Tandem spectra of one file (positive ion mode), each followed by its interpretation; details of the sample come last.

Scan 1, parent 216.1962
strong (>30%): 156.1746 [C10H22N+ loss of C2H4O2]
medium (5-30%): 216.1961 [C12H26NO2+ precursor] 157.1784 97.1015 [C7H13+] 83.0848 [C6H11+]
-> Ion formula probably C12H26NO2+. Estimated probability 0.90. Elutes at 517 s.

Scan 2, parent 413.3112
strong (>30%): 413.3106 [C21H41N4O4+ precursor] 212.1649 [C12H22NO2+] 86.0966 [C5H12N+] 72.0808 [C4H10N+]
medium (5-30%): 395.3029 [C21H39N4O3+ loss of H2O] 297.2172 [C16H29N2O3+] 226.1809 [C13H24NO2+] 217.1546 [C10H21N2O3+] 198.1475 175.1183 [C6H15N4O2+] 170.1537 [C10H20NO+] 166.1586 [C11H20N+] 158.0923 [C6H12N3O2+] 130.0864 [C6H12NO2+] 125.0961 [C8H13O+] 116.0702 [C5H10NO2+] 115.0867 [C5H11N2O+] 112.0872 [C5H10N3+] 110.0722 109.1010 [C8H13+] 100.1117 [C6H14N+] 97.1010 [C7H13+] 96.0809 [C6H10N+] 95.0853 [C7H11+] 84.0805 [C5H10N+] 83.0859 [C6H11+] 81.0700 [C6H9+] 70.0648 [C4H8N+]
-> Ion formula probably C21H41N4O4+. Estimated probability 0.70. Elutes at 551 s.

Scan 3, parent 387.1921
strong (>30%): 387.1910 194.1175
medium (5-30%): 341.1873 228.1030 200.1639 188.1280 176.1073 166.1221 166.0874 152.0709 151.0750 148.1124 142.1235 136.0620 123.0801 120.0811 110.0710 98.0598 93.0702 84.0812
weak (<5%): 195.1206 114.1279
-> Losses from the precursor: CH2O2 to 341.1873. Low-mass fragments fit 152.0709 C8H10NO2+, 148.1124 C10H14N+, 120.0811 C8H10N+, 114.1279 C7H16N+, 110.0710 C5H8N3+, 98.0598 C5H8NO+, 93.0702 C7H9+, 84.0812 C5H10N+. Often a marker: 120.0811 (phenylalanine immonium), 110.0710 (histidine immonium); isomers are possible. No confident formula. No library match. Elutes at 541 s.

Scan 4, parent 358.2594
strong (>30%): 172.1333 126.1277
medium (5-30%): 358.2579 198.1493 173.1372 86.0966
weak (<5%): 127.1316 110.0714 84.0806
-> Tentative formulas, best first: C19H36NO5+, score 0.58. If right, neutral C19H35NO5, [M+H]+. Under C19H36NO5+: fragments: 198.1493 C11H20NO2+, 172.1333 C9H18NO2+, 126.1277 C8H16N+, 86.0966 C5H12N+. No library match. Elutes at 484 s.

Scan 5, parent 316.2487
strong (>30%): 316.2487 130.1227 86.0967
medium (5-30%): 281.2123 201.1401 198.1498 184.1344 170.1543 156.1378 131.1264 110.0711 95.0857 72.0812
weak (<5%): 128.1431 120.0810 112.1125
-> Tentative formulas, best first: C17H34NO4+, score 0.56. If right, neutral C17H33NO4, [M+H]+. Under C17H34NO4+: fragment formulas: 170.1543 C10H20NO+, 156.1378 C9H18NO+, 130.1227 C7H16NO+, 128.1431 C8H18N+, 120.0810 C8H10N+, 112.1125 C7H14N+, 95.0857 C7H11+, 86.0967 C5H12N+, 72.0812 C4H10N+. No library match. Elutes at 471 s.

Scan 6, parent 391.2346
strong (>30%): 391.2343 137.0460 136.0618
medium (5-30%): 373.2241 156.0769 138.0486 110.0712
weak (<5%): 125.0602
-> Low-mass fragments fit 136.0618 C5H6N5+, 110.0712 C5H8N3+. Often a marker: 136.0618 (protonated adenine), 110.0712 (histidine immonium); isomers are possible. No confident formula. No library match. Elutes at 549 s.

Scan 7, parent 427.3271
strong (>30%): 427.3280 [C22H43N4O4+ precursor] 116.0708 [C5H10NO2+] 86.0964 [C5H12N+]
medium (5-30%): 409.3173 [C22H41N4O3+ loss of H2O] 311.2327 [C17H31N2O3+] 231.1697 [C11H23N2O3+] 229.1546 [C11H21N2O3+] 198.1486 [C11H20NO2+] 175.1192 [C6H15N4O2+] 170.1543 [C10H20NO+] 158.0928 [C6H12N3O2+] 130.0961 115.0862 [C5H11N2O+] 112.0867 [C5H10N3+] 95.0862 [C7H11+] 87.0995 72.0804 [C4H10N+] 70.0655 [C4H8N+]
weak (<5%): 350.2694 [C21H36NO3+ loss of CH7N3O] 297.2188 212.1645 [C12H22NO2+] 201.1405 109.1017 93.0694 81.0696 [C6H9+]
-> Ion formula probably C22H43N4O4+. Likely class: Carboxylic acids and derivatives. Estimated probability 0.88. Elutes at 555 s.

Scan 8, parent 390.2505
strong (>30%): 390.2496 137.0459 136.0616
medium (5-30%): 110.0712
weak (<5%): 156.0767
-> Tentative formulas, best first: C20H32N5O3+, score 0.52. If right, neutral C20H31N5O3, [M+H]+. Under C20H32N5O3+: fragments: 137.0459 C5H5N4O+, 136.0616 C5H6N5+, 110.0712 C5H8N3+. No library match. Elutes at 538 s.

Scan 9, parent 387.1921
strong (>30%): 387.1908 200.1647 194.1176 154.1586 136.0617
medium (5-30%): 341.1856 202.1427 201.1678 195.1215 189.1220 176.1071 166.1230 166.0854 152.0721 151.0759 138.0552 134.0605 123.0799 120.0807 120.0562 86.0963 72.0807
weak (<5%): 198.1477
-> Low-mass fragments fit 166.1230 C10H16NO+, 154.1586 C10H20N+, 151.0759 C9H11O2+, 138.0552 C7H8NO2+, 136.0617 C5H6N5+, 120.0807 C8H10N+, 86.0963 C5H12N+, 72.0807 C4H10N+. Often a marker: 136.0617 (protonated adenine), 120.0807 (phenylalanine immonium), 86.0963 (leucine or isoleucine immonium); isomers are possible. No confident formula. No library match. Elutes at 515 s.

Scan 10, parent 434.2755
strong (>30%): 434.2763 [C22H36N5O4+ precursor] 152.0568 [C5H6N5O+]
medium (5-30%): 166.0726 [C6H8N5O+] 153.0591 144.1377 [C8H18NO+] 137.0466 136.0620 [C5H6N5+] 110.0721 [C5H8N3+] 86.0966 [C5H12N+]
weak (<5%): 191.1012 135.0293 [C5H3N4O+] 97.1011 [C7H13+]
-> Ion C22H36N5O4+, likely [M+H]+ of C22H35N5O4; structure open. Estimated probability 0.85. Elutes at 537 s.
Candidates for C22H35N5O4 [M+H]+, with the chance of each: O=C(O)CCCCCCCCCCCCCCCC(=O)Nc1nc2[nH]cnc2c(=O)[nH]1 (in silico) 20%; not listed 80%

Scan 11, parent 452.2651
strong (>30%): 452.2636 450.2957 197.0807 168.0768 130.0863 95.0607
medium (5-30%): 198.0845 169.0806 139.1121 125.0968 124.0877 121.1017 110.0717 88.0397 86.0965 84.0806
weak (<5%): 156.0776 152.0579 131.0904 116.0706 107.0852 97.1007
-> Low-mass fragments fit 139.1121 C9H15O+, 130.0863 C6H12NO2+, 121.1017 C9H13+, 95.0607 C5H7N2+, 88.0397 C3H6NO2+, 86.0965 C5H12N+, 84.0806 C5H10N+. No confident formula. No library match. Elutes at 483 s.

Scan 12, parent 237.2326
strong (>30%): 237.2328 [C15H29N2+ precursor]
medium (5-30%): 194.1776 193.1713 152.1310 151.1233 [C9H15N2+ loss of C6H14] 109.0764 [C6H9N2+]
weak (<5%): 230.2000 200.1730 195.1841 179.1554 153.1330 95.0850 [C7H11+]
-> Ion C15H29N2+, likely [M+H]+ of C15H28N2; structure open. Estimated probability 0.89. Elutes at 536 s.
Candidates for C15H28N2 [M+H]+, with the chance of each: CC(C)Cc1nc(CC(C)C)c(CC(C)C)[nH]1 (in silico) 16%; not listed 84%

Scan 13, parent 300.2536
strong (>30%): 114.1277 [C7H16N+] 100.1122 [C6H14N+]
medium (5-30%): 300.2533 [C17H34NO3+ precursor] 101.1156
weak (<5%): 172.1334 [C9H18NO2+] 83.0853 [C6H11+]
-> Ion formula probably C17H34NO3+. This scan alone may not settle the call. Estimated probability 0.69. Elutes at 529 s.

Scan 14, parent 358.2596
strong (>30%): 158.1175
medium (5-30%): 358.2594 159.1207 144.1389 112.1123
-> Low-mass fragments fit 158.1175 C8H16NO2+, 112.1123 C7H14N+. Tentative formulas, best first: C19H36NO5+, score 0.40. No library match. Elutes at 550 s.

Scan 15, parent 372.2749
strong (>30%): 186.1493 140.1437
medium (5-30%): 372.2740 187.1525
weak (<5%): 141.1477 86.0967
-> Tentative formulas, best first: C20H38NO5+, score 0.51. Under C20H38NO5+: fragments: 186.1493 C10H20NO2+, 140.1437 C9H18N+. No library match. Elutes at 525 s.

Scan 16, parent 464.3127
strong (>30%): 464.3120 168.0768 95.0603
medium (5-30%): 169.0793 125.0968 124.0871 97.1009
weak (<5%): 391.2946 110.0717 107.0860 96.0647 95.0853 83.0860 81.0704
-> Low-mass fragments fit 107.0860 C8H11+, 97.1009 C7H13+, 95.0603 C5H7N2+, 81.0704 C6H9+. Tentative formulas, best first: C25H42N3O5+, score 0.11. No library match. Elutes at 526 s.

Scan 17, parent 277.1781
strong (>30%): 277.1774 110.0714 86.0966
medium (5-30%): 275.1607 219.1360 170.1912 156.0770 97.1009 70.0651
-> Low-mass fragments fit 110.0714 C5H8N3+, 97.1009 C7H13+, 86.0966 C5H12N+, 70.0651 C4H8N+. Often a marker: 110.0714 (histidine immonium), 86.0966 (leucine or isoleucine immonium); isomers are possible. No confident formula. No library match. Elutes at 508 s.

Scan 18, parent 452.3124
strong (>30%): 452.3122 [C24H42N3O5+ precursor] 156.0775 [C6H10N3O2+] 110.0715 [C5H8N3+]
medium (5-30%): 450.2470 406.3067 [C23H40N3O3+ loss of CH2O2] 135.1176 [C10H15+] 130.0868 [C6H12NO2+] 112.0868 [C5H10N3+] 95.0603 [C5H7N2+]
weak (<5%): 321.1702 [C18H25O5+] 197.0798 157.0800 153.1273 152.0575 131.0885 111.0758 107.0858 93.0703 93.0454 88.0395 86.0963 [C5H12N+] 84.0812 [C5H10N+] 83.0601 [C4H7N2+]
-> Ion C24H42N3O5+, likely [M+H]+ of C24H41N3O5; structure open. Likely class: Carboxylic acids and derivatives. Estimated probability 0.89. Elutes at 510 s.
Candidates for C24H41N3O5 [M+H]+, with the chance of each: O=C(O)CCCCCCCCCCCCCCCCC(=O)NC(Cc1cnc[nH]1)C(=O)O (in silico) 12%; O=C(CCCCCCCC1OC1CCCCCCCCO)NC(Cc1cnc[nH]1)C(=O)O (in silico) 4%; not listed 84%

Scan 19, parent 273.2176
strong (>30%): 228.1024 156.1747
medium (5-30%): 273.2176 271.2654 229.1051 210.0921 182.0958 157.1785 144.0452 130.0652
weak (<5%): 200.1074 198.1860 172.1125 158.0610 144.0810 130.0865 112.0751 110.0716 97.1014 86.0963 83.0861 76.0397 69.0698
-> Ion C14H29N2O3+, likely [M+H]+ of C14H28N2O3; structure open. Some main peaks are unassigned, so the spectrum may be mixed. Elutes at 478 s.

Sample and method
Sample origin: Pseudoalteromonas
Instrument: impact II
Preparation in this study: Ethyl acetate extraction of cultures (solid phase extraction C18 for Burkholderia); reverse phase C18 LC-MS on a Bruker impact II, positive electrospray; sulfadimethoxine internal standard.
Sample metadata: extract: fresh (wet) material; material: bacterial culture from coral isolate
